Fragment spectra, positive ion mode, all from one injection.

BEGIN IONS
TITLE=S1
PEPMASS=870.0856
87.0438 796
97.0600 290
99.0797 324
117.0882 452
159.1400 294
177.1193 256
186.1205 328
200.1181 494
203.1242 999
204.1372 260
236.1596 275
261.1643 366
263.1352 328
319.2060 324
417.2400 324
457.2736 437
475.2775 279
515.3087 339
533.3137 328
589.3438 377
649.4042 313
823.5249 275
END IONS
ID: Fragments with one fitting formula: 159.1400 C9H19O2+, 87.0438 C4H7O2+. No confident formula. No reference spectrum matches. RT 629 s.

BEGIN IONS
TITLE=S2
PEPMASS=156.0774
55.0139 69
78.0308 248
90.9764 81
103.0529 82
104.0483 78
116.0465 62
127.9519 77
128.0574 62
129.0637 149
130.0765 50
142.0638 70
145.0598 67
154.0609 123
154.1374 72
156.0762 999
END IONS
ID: Precursor loses C6H6 to 78.0308. No confident formula. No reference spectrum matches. RT 643 s.

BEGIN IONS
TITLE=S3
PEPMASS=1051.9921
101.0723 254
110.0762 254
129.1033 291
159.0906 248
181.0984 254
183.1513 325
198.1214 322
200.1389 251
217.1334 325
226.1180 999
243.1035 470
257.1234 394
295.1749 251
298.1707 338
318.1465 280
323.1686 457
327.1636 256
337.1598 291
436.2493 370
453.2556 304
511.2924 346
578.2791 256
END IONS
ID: Fragments with one fitting formula: 101.0723 C4H9N2O+. No confident formula. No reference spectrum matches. RT 315 s.

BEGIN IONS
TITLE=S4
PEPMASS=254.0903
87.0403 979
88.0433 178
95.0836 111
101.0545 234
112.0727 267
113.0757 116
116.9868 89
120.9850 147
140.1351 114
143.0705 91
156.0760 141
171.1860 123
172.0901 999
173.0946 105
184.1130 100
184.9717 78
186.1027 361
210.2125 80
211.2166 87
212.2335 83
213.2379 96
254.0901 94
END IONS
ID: No confident formula. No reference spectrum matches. RT 717 s.

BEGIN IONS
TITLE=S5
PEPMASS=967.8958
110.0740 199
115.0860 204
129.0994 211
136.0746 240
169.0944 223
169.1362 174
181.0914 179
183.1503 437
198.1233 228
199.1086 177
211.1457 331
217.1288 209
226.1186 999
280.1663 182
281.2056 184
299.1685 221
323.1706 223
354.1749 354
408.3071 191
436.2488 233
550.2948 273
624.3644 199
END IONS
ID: Fragments with one fitting formula: 115.0860 C5H11N2O+. No confident formula. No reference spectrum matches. RT 308 s.

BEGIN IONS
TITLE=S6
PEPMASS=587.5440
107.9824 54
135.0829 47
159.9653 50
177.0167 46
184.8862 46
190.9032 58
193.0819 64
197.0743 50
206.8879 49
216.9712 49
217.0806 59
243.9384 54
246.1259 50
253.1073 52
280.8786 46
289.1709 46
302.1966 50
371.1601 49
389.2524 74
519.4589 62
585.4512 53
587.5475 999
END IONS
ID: Best ion formula, uncertain: C36H72N2NaO2+. Another ion of the same compound would help confirm this. RT 618 s.

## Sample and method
Mass spectrometer: maXis
This injection: method: RPLC positive mode, maXis impact HD; run type: blank
Dataset: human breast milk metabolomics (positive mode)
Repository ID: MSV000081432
